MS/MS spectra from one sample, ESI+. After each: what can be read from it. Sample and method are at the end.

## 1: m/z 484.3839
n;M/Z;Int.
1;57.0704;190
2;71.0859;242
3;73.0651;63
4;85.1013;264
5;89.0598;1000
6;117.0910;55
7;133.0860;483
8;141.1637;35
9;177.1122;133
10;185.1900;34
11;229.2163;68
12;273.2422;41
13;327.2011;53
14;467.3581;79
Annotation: Tentatively CCCCCCCCCCOCCOCCOCCOCCOCCOCCOCCO or a related isomer (C24H50O8, [M+NH4]+). RT = 5.2 min.
Peak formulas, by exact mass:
  467.3581 = C24H51O8+ (NH3 lost)
  327.2011 = C14H31O8+ (C10H23N lost)
  229.2163 = C14H29O2+
  177.1122 = C8H17O4+
  117.0910 = C6H13O2+
  89.0598 = C4H9O2+
  85.1013 = C6H13+
  73.0651 = C4H9O+
  71.0859 = C5H11+
  57.0704 = C4H9+
Structure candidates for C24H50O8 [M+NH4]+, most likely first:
  0.68 CCCCCCCCCCOCCOCCOCCOCCOCCOCCOCCO
  0.32 not listed

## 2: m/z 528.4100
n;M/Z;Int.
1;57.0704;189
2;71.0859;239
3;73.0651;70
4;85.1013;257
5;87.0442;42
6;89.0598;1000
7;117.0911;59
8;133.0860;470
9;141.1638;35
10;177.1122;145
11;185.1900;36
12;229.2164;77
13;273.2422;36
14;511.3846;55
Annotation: [M+NH4]+ of C26H54O9; probably CCCCCCCCCCOCCOCCOCCOCCOCCOCCOCCOCCO or a near isomer. RT = 5.2 min.
Peak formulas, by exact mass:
  511.3846 = C26H55O9+ (NH3 lost)
  229.2164 = C14H29O2+
  177.1122 = C8H17O4+
  117.0911 = C6H13O2+
  89.0598 = C4H9O2+
  87.0442 = C4H7O2+
  85.1013 = C6H13+
  73.0651 = C4H9O+
  71.0859 = C5H11+
  57.0704 = C4H9+
Structure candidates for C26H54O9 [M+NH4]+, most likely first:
  0.71 CCCCCCCCCCOCCOCCOCCOCCOCCOCCOCCOCCO
  0.29 not listed

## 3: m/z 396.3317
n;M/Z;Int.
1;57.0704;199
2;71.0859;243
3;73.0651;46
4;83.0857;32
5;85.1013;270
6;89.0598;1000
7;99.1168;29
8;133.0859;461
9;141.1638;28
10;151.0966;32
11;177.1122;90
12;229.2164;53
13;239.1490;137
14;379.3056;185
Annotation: Tentatively 2-[2-[2-[2-(2-decoxyethoxy)ethoxy]ethoxy]ethoxy]ethanol, CCCCCCCCCCOCCOCCOCCOCCOCCO or a related isomer (C20H42O6, [M+NH4]+). RT = 5.2 min.
Peak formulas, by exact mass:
  379.3056 = C20H43O6+ (NH3 lost)
  239.1490 = C10H23O6+ (C10H23N lost)
  177.1122 = C8H17O4+
  89.0598 = C4H9O2+
  85.1013 = C6H13+
  73.0651 = C4H9O+
  71.0859 = C5H11+
  57.0704 = C4H9+
Structure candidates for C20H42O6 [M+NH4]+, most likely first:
  0.53 2-[2-[2-[2-(2-decoxyethoxy)ethoxy]ethoxy]ethoxy]ethanol, CCCCCCCCCCOCCOCCOCCOCCOCCO
  0.06 CCCCC(C)CCCCOCCOCCOCCOCCOCCO
  0.05 CCCCCCC(C)CCOCCOCCOCCOCCOCCO
  0.04 CC(C)CCCCCCCOCCOCCOCCOCCOCCO
  0.04 CCCCCC(C)CCCOCCOCCOCCOCCOCCO
  0.28 not listed

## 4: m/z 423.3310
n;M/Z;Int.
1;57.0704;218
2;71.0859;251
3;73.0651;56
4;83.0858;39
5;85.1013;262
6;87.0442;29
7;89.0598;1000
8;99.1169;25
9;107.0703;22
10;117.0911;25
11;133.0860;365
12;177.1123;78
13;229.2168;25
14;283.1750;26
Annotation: Tentatively CCCCCCCCCCOCCOCCOCCOCCOCCOCCO or a related isomer (C22H46O7, [M+H]+). Likely class: Organooxygen compounds. RT = 5.2 min.
Peak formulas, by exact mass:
  177.1123 = C8H17O4+
  89.0598 = C4H9O2+
  85.1013 = C6H13+
  73.0651 = C4H9O+
  71.0859 = C5H11+
  57.0704 = C4H9+
Structure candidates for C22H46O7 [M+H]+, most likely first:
  0.60 CCCCCCCCCCOCCOCCOCCOCCOCCOCCO
  0.40 not listed

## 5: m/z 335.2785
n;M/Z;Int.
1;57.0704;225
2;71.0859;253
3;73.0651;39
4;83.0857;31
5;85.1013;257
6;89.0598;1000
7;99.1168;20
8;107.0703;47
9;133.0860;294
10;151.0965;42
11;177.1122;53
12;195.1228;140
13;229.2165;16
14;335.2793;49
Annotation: Tentatively 2-[2-[2-(2-decoxyethoxy)ethoxy]ethoxy]ethanol, CCCCCCCCCCOCCOCCOCCOCCO or a related isomer (C18H38O5, [M+H]+). RT = 5.2 min.
Peak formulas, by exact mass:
  335.2793 = C18H39O5+ precursor
  195.1228 = C8H19O5+ (C10H20 lost)
  151.0965 = C6H15O4+ (C12H24O lost)
  107.0703 = C4H11O3+
  85.1013 = C6H13+
  71.0859 = C5H11+
  57.0704 = C4H9+
Structure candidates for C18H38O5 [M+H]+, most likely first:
  0.70 2-[2-[2-(2-decoxyethoxy)ethoxy]ethoxy]ethanol, CCCCCCCCCCOCCOCCOCCOCCO
  0.30 not listed

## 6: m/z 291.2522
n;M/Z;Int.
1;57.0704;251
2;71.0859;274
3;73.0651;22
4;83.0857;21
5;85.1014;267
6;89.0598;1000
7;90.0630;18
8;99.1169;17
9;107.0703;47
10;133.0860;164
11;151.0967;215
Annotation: Tentatively 2-[2-(2-decoxyethoxy)ethoxy]ethanol, CCCCCCCCCCOCCOCCOCCO or a related isomer (C16H34O4, [M+H]+). RT = 5.2 min.
Peak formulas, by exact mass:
  151.0967 = C6H15O4+ (C10H20 lost)
  107.0703 = C4H11O3+ (C12H24O lost)
  85.1014 = C6H13+
  71.0859 = C5H11+
  57.0704 = C4H9+
Structure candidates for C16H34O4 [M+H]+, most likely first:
  0.54 2-[2-(2-decoxyethoxy)ethoxy]ethanol, CCCCCCCCCCOCCOCCOCCO
  0.04 2-[2-(2-decan-2-yloxyethoxy)ethoxy]ethanol, CCCCCCCCC(C)OCCOCCOCCO
  0.42 not listed

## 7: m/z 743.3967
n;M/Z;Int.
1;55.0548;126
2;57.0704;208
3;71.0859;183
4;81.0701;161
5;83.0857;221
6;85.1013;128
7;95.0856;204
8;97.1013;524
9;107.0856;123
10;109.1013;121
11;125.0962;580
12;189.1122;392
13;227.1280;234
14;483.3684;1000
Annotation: Tentatively the lipid PI 25:1;O2 (C34H63O15P, [M+H]+). RT = 5.2 min.
Peak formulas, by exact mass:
  483.3684 = C28H51O6+
  227.1280 = C12H19O4+
  189.1122 = C9H17O4+
  109.1013 = C8H13+
  107.0856 = C8H11+
  97.1013 = C7H13+
  95.0856 = C7H11+
  85.1013 = C6H13+
  83.0857 = C6H11+
  81.0701 = C6H9+
  71.0859 = C5H11+
  57.0704 = C4H9+
  55.0548 = C4H7+

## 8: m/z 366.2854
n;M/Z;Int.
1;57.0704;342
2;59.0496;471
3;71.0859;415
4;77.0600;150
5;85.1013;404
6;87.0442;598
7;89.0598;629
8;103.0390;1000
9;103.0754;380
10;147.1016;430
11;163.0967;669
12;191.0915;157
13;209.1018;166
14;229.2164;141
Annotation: Tentatively 2-[2-[2-(2-decoxyethoxy)ethoxy]ethoxy]acetic acid, CCCCCCCCCCOCCOCCOCCOCC(=O)O or a related isomer (C18H36O6, [M+NH4]+). RT = 5.2 min.
Peak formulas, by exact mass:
  229.2164 = C14H29O2+ (C4H11NO4 lost)
  209.1018 = C8H17O6+ (C10H23N lost)
  191.0915 = C8H15O5+ (C10H25NO lost)
  163.0967 = C7H15O4+
  147.1016 = C7H15O3+
  103.0754 = C5H11O2+
  103.0390 = C4H7O3+
  89.0598 = C4H9O2+
  87.0442 = C4H7O2+
  85.1013 = C6H13+
  77.0600 = C3H9O2+
  71.0859 = C5H11+
  59.0496 = C3H7O+
  57.0704 = C4H9+
Structure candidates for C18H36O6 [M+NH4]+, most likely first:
  0.38 2-[2-[2-(2-decoxyethoxy)ethoxy]ethoxy]acetic acid, CCCCCCCCCCOCCOCCOCCOCC(=O)O
  0.62 not listed

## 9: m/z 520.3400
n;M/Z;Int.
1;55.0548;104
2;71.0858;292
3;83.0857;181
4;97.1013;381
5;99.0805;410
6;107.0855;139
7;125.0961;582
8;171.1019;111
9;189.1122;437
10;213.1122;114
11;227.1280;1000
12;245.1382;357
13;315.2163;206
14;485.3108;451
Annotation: Tentative composition C26H51NO7P+. A better scan would help confirm this. RT = 5.2 min.
Peak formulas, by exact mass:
  227.1280 = C12H19O4+
  213.1122 = C11H17O4+
  189.1122 = C9H17O4+
  171.1019 = C9H15O3+
  107.0855 = C8H11+
  99.0805 = C6H11O+
  97.1013 = C7H13+
  83.0857 = C6H11+
  71.0858 = C5H11+
  55.0548 = C4H7+

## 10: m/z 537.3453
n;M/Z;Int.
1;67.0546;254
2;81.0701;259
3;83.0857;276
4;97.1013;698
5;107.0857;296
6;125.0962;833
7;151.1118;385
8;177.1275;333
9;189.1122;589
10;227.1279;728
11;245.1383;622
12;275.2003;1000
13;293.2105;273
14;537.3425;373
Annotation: Low-mass fragments fit 107.0857 C8H11+, 97.1013 C7H13+, 83.0857 C6H11+, 81.0701 C6H9+, 67.0546 C5H7+. Formula candidates: C30H49O8+, score 0.20. RT = 5.2 min

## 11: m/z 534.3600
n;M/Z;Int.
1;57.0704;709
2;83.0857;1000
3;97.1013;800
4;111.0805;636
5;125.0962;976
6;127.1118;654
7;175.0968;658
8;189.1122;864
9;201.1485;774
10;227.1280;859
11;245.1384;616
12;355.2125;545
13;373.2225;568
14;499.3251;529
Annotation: Likely formula C27H48O9 ([M+NH4]+, ion C27H52NO9+). A better scan would help confirm this. RT = 5.2 min.
Peak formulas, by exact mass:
  499.3251 = C27H47O8+ (H2O + NH3 lost)
  373.2225 = C19H33O7+ (C8H19NO2 lost)
  245.1384 = C12H21O5+
  227.1280 = C12H19O4+
  201.1485 = C11H21O3+
  189.1122 = C9H17O4+
  175.0968 = C8H15O4+
  127.1118 = C8H15O+
  111.0805 = C7H11O+
  97.1013 = C7H13+
  83.0857 = C6H11+
  57.0704 = C4H9+

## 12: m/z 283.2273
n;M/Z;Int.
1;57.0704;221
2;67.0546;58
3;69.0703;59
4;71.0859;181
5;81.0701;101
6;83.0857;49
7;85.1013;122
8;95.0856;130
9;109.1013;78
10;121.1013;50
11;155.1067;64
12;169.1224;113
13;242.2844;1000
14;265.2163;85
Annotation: The ion is C17H31O3+. A better scan would help confirm this. Much of the strong signal is not assigned to this ion. RT = 5.2 min

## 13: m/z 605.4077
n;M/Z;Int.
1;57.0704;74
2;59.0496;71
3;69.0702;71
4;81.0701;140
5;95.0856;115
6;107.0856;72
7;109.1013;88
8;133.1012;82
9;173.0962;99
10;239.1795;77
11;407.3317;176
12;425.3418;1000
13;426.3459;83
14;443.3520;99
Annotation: Tentative composition C35H57O8+. RT = 5.3 min.
Peak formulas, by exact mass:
  443.3520 = C29H47O3+ (C6H10O5 lost)
  425.3418 = C29H45O2+ (C6H12O6 lost)
  407.3317 = C29H43O+ (C6H14O7 lost)
  239.1795 = C18H23+
  173.0962 = C12H13O+
  109.1013 = C8H13+
  107.0856 = C8H11+
  95.0856 = C7H11+
  81.0701 = C6H9+
  69.0702 = C5H9+
  59.0496 = C3H7O+
  57.0704 = C4H9+

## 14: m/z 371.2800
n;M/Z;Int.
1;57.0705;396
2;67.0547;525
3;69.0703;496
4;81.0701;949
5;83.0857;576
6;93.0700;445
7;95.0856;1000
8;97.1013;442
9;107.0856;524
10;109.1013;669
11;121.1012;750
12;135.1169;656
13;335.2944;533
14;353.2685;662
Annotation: Tentatively the lipid MG 18:2;O (C21H38O5, [M+H]+). RT = 5.3 min.
Peak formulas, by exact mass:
  353.2685 = C21H37O4+ (H2O lost)
  135.1169 = C10H15+
  109.1013 = C8H13+
  107.0856 = C8H11+
  97.1013 = C7H13+
  95.0856 = C7H11+
  93.0700 = C7H9+
  83.0857 = C6H11+
  81.0701 = C6H9+
  69.0703 = C5H9+
  67.0547 = C5H7+
  57.0705 = C4H9+

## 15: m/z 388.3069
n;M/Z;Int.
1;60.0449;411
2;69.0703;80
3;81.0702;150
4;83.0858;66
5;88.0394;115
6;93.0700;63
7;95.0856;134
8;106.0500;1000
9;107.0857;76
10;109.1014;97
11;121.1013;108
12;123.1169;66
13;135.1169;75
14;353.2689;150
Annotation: Tentative composition C21H42NO5+. RT = 5.3 min.
Peak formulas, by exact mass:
  353.2689 = C21H37O4+ (H2O + NH3 lost)
  135.1169 = C10H15+
  123.1169 = C9H15+
  109.1014 = C8H13+
  107.0857 = C8H11+
  106.0500 = C3H8NO3+
  95.0856 = C7H11+
  93.0700 = C7H9+
  88.0394 = C3H6NO2+
  83.0858 = C6H11+
  81.0702 = C6H9+
  69.0703 = C5H9+
  60.0449 = C2H6NO+

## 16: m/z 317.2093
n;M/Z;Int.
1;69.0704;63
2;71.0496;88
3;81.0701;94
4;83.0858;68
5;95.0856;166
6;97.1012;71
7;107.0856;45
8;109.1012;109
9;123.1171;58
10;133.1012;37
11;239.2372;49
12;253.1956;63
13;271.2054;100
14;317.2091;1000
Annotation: Mass differences fit CH2O2 to 271.2054. Formula candidates: C20H29O3+, score 0.87. Assuming C20H29O3+: fragment formulas: 271.2054 C19H27O+, 253.1956 C19H25+, 123.1171 C9H15+, 109.1012 C8H13+, 107.0856 C8H11+, 97.1012 C7H13+, 95.0856 C7H11+, 83.0858 C6H11+, 81.0701 C6H9+, 71.0496 C4H7O+, 69.0704 C5H9+. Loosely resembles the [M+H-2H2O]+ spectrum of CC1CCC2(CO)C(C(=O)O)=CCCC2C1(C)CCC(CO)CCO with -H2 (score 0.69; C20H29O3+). RT = 5.3 min

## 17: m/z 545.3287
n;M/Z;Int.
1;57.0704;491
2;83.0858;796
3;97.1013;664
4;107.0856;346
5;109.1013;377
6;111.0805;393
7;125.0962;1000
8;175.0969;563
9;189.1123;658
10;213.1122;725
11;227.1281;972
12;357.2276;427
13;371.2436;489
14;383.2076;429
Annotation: Tentative composition C28H49O10+. RT = 5.3 min.
Peak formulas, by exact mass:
  383.2076 = C20H31O7+ (C8H18O3 lost)
  371.2436 = C20H35O6+ (C8H14O4 lost)
  357.2276 = C19H33O6+ (C9H16O4 lost)
  227.1281 = C12H19O4+
  213.1122 = C11H17O4+
  189.1123 = C9H17O4+
  175.0969 = C8H15O4+
  111.0805 = C7H11O+
  109.1013 = C8H13+
  107.0856 = C8H11+
  97.1013 = C7H13+
  83.0858 = C6H11+
  57.0704 = C4H9+

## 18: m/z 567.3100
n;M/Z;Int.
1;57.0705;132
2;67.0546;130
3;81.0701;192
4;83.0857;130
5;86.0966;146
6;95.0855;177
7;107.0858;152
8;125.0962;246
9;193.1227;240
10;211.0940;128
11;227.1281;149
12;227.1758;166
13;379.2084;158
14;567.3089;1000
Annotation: Low-mass fragments fit 107.0858 C8H11+, 95.0855 C7H11+, 86.0966 C5H12N+, 83.0857 C6H11+, 81.0701 C6H9+, 67.0546 C5H7+, 57.0705 C4H9+. RT = 5.3 min

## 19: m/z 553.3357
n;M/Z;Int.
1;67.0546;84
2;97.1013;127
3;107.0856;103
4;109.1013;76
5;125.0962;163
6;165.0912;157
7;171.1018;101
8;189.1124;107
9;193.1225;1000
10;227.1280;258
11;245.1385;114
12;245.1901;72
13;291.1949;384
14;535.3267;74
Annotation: Tentative composition C28H50NaO9+. RT = 5.3 min.
Peak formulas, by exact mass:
  535.3267 = C28H48NaO8+ (H2O lost)
  245.1901 = C17H25O+
  245.1385 = C12H21O5+
  227.1280 = C12H19O4+
  193.1225 = C12H17O2+
  189.1124 = C9H17O4+
  171.1018 = C9H15O3+
  165.0912 = C10H13O2+
  109.1013 = C8H13+
  107.0856 = C8H11+
  97.1013 = C7H13+
  67.0546 = C5H7+

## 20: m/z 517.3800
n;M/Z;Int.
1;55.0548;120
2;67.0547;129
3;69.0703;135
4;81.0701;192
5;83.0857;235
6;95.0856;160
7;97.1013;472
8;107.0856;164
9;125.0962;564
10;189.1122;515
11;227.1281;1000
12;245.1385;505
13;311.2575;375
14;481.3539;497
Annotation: Low-mass fragments fit 107.0856 C8H11+, 97.1013 C7H13+, 95.0856 C7H11+, 83.0857 C6H11+, 81.0701 C6H9+, 69.0703 C5H9+, 67.0547 C5H7+, 55.0548 C4H7+. RT = 5.3 min

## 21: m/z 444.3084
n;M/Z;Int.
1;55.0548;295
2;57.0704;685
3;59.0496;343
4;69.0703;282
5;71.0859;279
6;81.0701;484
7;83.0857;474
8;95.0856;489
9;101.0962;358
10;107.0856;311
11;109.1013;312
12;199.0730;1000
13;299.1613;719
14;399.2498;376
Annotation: Mass differences fit C2H7N to 399.2498. Low-mass fragments fit 109.1013 C8H13+, 107.0856 C8H11+, 95.0856 C7H11+, 83.0857 C6H11+, 81.0701 C6H9+, 71.0859 C5H11+, 69.0703 C5H9+, 59.0496 C3H7O+, 57.0704 C4H9+, 55.0548 C4H7+. RT = 5.3 min

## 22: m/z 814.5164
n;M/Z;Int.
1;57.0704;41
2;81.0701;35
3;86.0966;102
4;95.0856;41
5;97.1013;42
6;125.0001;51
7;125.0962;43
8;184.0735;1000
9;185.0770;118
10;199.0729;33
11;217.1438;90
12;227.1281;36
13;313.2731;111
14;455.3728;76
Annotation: Tentative composition C36H82NO14P2+. Another ion of the same compound would help confirm this. RT = 5.3 min.
Peak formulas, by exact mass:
  313.2731 = C19H37O3+
  217.1438 = C11H21O4+
  184.0735 = C5H15NO4P+
  125.0001 = C2H6O4P+
  97.1013 = C7H13+
  95.0856 = C7H11+
  86.0966 = C5H12N+
  57.0704 = C4H9+

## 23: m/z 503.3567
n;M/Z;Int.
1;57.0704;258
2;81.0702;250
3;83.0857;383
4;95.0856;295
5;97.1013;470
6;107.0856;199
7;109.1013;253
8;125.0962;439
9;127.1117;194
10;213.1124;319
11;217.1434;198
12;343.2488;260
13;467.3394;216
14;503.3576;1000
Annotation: Likely formula C25H52O8 ([M+Na]+, ion C25H52NaO8+). Likely class: Organooxygen compounds. Another ion of the same compound would help confirm this. RT = 5.3 min.
Peak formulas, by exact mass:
  503.3576 = C25H52NaO8+ precursor
  217.1434 = C11H21O4+
  213.1124 = C11H17O4+
  127.1117 = C8H15O+
  109.1013 = C8H13+
  107.0856 = C8H11+
  97.1013 = C7H13+
  95.0856 = C7H11+
  83.0857 = C6H11+
  81.0702 = C6H9+
  57.0704 = C4H9+

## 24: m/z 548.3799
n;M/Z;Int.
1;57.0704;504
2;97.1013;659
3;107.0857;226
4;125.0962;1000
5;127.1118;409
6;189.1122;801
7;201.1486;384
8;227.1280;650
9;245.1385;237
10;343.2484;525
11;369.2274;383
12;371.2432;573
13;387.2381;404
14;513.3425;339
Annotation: Tentative composition C28H54NO9+. RT = 5.3 min.
Peak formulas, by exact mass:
  513.3425 = C28H49O8+ (H2O + NH3 lost)
  387.2381 = C20H35O7+ (C8H19NO2 lost)
  371.2432 = C20H35O6+ (C8H19NO3 lost)
  343.2484 = C19H35O5+
  245.1385 = C12H21O5+
  227.1280 = C12H19O4+
  201.1486 = C11H21O3+
  189.1122 = C9H17O4+
  127.1118 = C8H15O+
  107.0857 = C8H11+
  97.1013 = C7H13+
  57.0704 = C4H9+

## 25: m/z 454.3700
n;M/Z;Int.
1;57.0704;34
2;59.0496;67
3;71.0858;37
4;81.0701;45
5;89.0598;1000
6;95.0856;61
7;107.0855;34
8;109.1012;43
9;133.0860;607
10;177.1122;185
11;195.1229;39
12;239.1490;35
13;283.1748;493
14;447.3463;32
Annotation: Tentatively CCCCCCCCCCCOCCOCCOCCOCCOCCOCCO or a related isomer (C23H48O7, [M+NH4]+). RT = 5.3 min.
Peak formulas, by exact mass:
  283.1748 = C12H27O7+ (C11H25N lost)
  177.1122 = C8H17O4+
  109.1012 = C8H13+
  95.0856 = C7H11+
  89.0598 = C4H9O2+
  81.0701 = C6H9+
  59.0496 = C3H7O+
Structure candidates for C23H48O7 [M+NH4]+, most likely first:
  0.63 CCCCCCCCCCCOCCOCCOCCOCCOCCOCCO
  0.37 not listed

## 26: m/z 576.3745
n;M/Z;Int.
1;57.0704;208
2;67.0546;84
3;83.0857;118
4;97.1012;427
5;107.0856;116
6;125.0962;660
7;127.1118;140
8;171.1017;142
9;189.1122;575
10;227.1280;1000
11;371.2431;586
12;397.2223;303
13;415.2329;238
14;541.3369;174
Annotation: Tentative composition C29H54NO10+. RT = 5.3 min.
Peak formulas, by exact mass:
  541.3369 = C29H49O9+ (H2O + NH3 lost)
  415.2329 = C21H35O8+ (C8H19NO2 lost)
  371.2431 = C20H35O6+
  227.1280 = C12H19O4+
  189.1122 = C9H17O4+
  171.1017 = C9H15O3+
  127.1118 = C8H15O+
  107.0856 = C8H11+
  97.1012 = C7H13+
  83.0857 = C6H11+
  67.0546 = C5H7+
  57.0704 = C4H9+

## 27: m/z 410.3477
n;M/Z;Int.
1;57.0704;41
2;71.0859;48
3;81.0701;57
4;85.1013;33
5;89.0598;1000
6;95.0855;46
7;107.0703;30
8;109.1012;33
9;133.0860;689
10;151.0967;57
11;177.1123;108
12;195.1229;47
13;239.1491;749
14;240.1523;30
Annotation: Tentatively 2-[2-[2-[2-(2-undecoxyethoxy)ethoxy]ethoxy]ethoxy]ethanol, CCCCCCCCCCCOCCOCCOCCOCCOCCO or a related isomer (C21H44O6, [M+NH4]+). RT = 5.3 min.
Peak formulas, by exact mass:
  239.1491 = C10H23O6+ (C11H25N lost)
  195.1229 = C8H19O5+
  151.0967 = C6H15O4+
  95.0855 = C7H11+
  81.0701 = C6H9+
  71.0859 = C5H11+
  57.0704 = C4H9+
Structure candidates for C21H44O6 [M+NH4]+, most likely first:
  0.64 2-[2-[2-[2-(2-undecoxyethoxy)ethoxy]ethoxy]ethoxy]ethanol, CCCCCCCCCCCOCCOCCOCCOCCOCCO
  0.05 CC(C)CCCCCCCCOCCOCCOCCOCCOCCO
  0.31 not listed

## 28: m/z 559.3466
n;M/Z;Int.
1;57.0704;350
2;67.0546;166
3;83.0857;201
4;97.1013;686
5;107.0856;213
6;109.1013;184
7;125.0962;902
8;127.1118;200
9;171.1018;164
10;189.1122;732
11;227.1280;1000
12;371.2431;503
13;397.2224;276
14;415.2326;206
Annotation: Tentative composition C29H51O10+. RT = 5.3 min.
Peak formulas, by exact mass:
  415.2326 = C21H35O8+ (C8H16O2 lost)
  397.2224 = C21H33O7+ (C8H18O3 lost)
  371.2431 = C20H35O6+ (C9H16O4 lost)
  227.1280 = C12H19O4+
  189.1122 = C9H17O4+
  171.1018 = C9H15O3+
  127.1118 = C8H15O+
  109.1013 = C8H13+
  107.0856 = C8H11+
  97.1013 = C7H13+
  83.0857 = C6H11+
  67.0546 = C5H7+
  57.0704 = C4H9+

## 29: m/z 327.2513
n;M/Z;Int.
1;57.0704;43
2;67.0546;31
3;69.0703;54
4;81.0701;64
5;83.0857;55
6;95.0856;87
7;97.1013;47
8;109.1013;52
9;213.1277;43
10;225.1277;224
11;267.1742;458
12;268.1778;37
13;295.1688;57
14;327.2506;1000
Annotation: Low-mass fragments fit 109.1013 C8H13+, 97.1013 C7H13+, 95.0856 C7H11+, 83.0857 C6H11+, 81.0701 C6H9+, 69.0703 C5H9+, 67.0546 C5H7+, 57.0704 C4H9+. RT = 5.3 min

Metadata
Species: Homo sapiens
Acquired on: Q Exactive
Preparation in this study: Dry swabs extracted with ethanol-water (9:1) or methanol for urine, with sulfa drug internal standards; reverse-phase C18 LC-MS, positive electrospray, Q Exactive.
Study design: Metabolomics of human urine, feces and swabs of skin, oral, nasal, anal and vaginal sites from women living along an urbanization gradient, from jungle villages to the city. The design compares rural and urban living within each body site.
Method: C18 positive ESI, Q Exactive
Clinical group: healthy
Extract: ethanol-water (9:1)
Material: arm skin
Title: Amerindians UrbanizationGradient
Repository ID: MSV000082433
